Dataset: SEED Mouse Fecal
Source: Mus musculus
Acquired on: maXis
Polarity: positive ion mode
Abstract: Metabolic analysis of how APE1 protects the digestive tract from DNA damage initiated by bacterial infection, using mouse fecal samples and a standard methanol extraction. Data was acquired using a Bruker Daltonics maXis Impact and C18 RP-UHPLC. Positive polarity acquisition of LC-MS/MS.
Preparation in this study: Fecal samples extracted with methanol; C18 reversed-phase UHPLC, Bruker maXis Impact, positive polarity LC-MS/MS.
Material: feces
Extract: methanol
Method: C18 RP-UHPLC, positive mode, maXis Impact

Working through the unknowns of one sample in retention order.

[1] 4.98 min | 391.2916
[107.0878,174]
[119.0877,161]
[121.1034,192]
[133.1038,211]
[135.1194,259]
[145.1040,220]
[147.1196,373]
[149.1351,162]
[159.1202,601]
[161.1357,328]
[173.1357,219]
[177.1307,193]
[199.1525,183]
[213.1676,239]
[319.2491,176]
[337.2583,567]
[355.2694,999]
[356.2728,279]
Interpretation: Losses from the precursor: 2 H2O to 355.2694, 3 H2O to 337.2583. By mass alone: 149.1351 C11H17+, 121.1034 C9H13+, 107.0878 C8H11+. Ranked ion formulas (unconfirmed): C21H43O4S+ (score 0.18, explains 95%).

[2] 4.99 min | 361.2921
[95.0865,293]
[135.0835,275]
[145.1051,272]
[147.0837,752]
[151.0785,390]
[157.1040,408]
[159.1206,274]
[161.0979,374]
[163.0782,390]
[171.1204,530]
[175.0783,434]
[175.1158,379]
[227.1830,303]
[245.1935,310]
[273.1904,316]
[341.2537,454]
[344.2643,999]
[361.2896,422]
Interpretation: Losses from the precursor: NH3 to 344.2643. By mass alone: 95.0865 C7H11+.

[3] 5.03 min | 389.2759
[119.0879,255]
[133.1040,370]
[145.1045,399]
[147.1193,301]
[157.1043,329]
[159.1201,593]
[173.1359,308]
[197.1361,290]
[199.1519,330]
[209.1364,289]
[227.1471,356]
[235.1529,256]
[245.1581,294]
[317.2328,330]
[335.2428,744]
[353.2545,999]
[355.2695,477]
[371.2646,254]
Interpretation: Losses from the precursor: H2O to 371.2646, 2 H2O to 353.2545, 3 H2O to 335.2428. Ranked ion formulas (unconfirmed): C21H41O4S+ (score 0.21, explains 96%).

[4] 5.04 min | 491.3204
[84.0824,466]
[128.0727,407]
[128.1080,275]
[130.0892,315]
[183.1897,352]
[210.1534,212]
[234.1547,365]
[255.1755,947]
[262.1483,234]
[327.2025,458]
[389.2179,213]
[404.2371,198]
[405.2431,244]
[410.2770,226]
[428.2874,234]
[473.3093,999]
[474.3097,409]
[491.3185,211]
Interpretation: Losses from the precursor: H2O to 473.3093. By mass alone: 84.0824 C5H10N+.

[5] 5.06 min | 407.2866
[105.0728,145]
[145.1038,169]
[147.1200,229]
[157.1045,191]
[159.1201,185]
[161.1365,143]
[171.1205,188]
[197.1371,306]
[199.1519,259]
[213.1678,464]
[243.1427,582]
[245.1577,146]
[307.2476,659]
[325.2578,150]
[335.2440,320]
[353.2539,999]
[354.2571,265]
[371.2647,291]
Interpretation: Losses from the precursor: 2 H2O to 371.2647, 3 H2O to 353.2539. Ranked ion formulas (unconfirmed): C21H43O5S+ (score 0.09, explains 93%).

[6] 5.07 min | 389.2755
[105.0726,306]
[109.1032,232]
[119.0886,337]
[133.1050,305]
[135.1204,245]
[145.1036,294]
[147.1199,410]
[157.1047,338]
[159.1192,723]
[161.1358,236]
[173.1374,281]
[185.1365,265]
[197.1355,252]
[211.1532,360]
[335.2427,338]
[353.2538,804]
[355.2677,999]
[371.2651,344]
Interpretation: Losses from the precursor: H2O to 371.2651, 2 H2O to 353.2538, 3 H2O to 335.2427. By mass alone: 109.1032 C8H13+. Ranked ion formulas (unconfirmed): C21H41O4S+ (score 0.23, explains 96%).

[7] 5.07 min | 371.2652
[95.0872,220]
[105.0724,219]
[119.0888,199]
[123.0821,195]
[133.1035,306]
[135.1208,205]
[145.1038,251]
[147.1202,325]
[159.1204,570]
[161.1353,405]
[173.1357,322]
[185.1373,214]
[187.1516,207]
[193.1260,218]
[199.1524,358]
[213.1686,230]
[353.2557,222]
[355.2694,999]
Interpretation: Losses from the precursor: H2O to 353.2557. By mass alone: 95.0872 C7H11+. Ranked ion formulas (unconfirmed): C21H39O3S+ (score 0.20, explains 96%).

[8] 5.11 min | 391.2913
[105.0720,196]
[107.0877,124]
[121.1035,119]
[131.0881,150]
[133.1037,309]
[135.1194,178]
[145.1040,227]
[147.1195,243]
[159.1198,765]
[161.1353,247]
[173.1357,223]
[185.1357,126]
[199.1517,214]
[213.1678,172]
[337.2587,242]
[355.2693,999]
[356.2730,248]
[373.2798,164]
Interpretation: Losses from the precursor: H2O to 373.2798, 2 H2O to 355.2693, 3 H2O to 337.2587. By mass alone: 121.1035 C9H13+, 107.0877 C8H11+. Ranked ion formulas (unconfirmed): C21H43O4S+ (score 0.20, explains 96%).
